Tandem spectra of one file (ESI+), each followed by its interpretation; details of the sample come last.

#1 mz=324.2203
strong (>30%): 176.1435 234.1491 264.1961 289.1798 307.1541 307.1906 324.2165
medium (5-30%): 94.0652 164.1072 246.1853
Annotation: Fragments with one fitting formula: 94.0652 C6H8N+. It comes off at 8.7 min.

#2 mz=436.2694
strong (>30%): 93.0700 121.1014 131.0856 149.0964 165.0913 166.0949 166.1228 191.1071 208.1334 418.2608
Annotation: Composition C24H38NO6+; not identified further. Confidence 0.98. It comes off at 8.8 min.
Annotated peaks: 93.0700 C7H9+ | 121.1014 C9H13+ | 165.0913 C10H13O2+ | 166.1228 C10H16NO+ | 191.1071 C12H15O2+ | 208.1334 C12H18NO2+

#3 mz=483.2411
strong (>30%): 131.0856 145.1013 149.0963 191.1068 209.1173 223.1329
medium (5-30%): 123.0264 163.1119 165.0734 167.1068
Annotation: Tentative composition C25H39O7S+. Confidence 0.56. It comes off at 8.9 min.
Annotated peaks: 123.0264 C7H7S+ | 163.1119 C11H15O+ | 165.0734 C10H13S+ | 167.1068 C10H15O2+ | 191.1068 C12H15O2+ | 209.1173 C12H17O3+ | 223.1329 C13H19O3+

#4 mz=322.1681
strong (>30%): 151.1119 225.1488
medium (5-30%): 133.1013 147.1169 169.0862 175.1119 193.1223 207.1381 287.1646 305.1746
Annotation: Ranked ion formulas (unconfirmed): C14H28NO5S+ 0.53. If right, neutral C14H27NO5S, [M+H]+. If C14H28NO5S+: fragment formulas: 225.1488 C13H21O3+, 207.1381 C13H19O2+, 193.1223 C12H17O2+, 175.1119 C12H15O+, 169.0862 C9H13O3+, 151.1119 C10H15O+, 147.1169 C11H15+. It comes off at 8.9 min.

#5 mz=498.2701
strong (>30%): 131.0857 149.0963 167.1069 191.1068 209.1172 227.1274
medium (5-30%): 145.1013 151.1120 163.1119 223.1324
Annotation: Ion C25H40NO9+, likely [M+NH4]+ of C25H36O9; structure open. Confidence 0.84. It comes off at 8.9 min.
Annotated peaks: 151.1120 C10H15O+ | 163.1119 C11H15O+ | 167.1069 C10H15O2+ | 191.1068 C12H15O2+ | 209.1172 C12H17O3+ | 223.1324 C13H19O3+ | 227.1274 C12H19O4+

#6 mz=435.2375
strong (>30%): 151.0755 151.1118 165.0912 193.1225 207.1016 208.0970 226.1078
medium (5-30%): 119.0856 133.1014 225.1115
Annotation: Composition C24H35O7+; not identified further. Confidence 0.99. It comes off at 8.9 min.
Annotated peaks: 119.0856 C9H11+ | 151.0755 C9H11O2+ | 151.1118 C10H15O+ | 165.0912 C10H13O2+ | 193.1225 C12H17O2+ | 207.1016 C12H15O3+ | 225.1115 C12H17O4+

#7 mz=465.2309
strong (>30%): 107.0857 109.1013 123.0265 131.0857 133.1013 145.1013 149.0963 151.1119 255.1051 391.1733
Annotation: Tentative composition C25H37O6S+. Confidence 0.67. It comes off at 9.2 min.
Annotated peaks: 107.0857 C8H11+ | 109.1013 C8H13+ | 123.0265 C7H7S+ | 151.1119 C10H15O+ | 255.1051 C13H19O3S+

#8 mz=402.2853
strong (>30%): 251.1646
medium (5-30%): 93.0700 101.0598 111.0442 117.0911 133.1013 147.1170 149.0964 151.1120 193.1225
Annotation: Ion C21H40NO6+, likely [M+NH4]+ of C21H36O6; structure open. Much of the strong signal is not assigned to this ion. It comes off at 9.4 min.

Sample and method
Source given for the study: Ocean Environmental Samples
Mass spectrometer: Q Exactive
Setting: ocean, CCE P2107 cruise
Method: Q Exactive
Dataset: 220420 CCEP2107JA EnvMetabOrbi
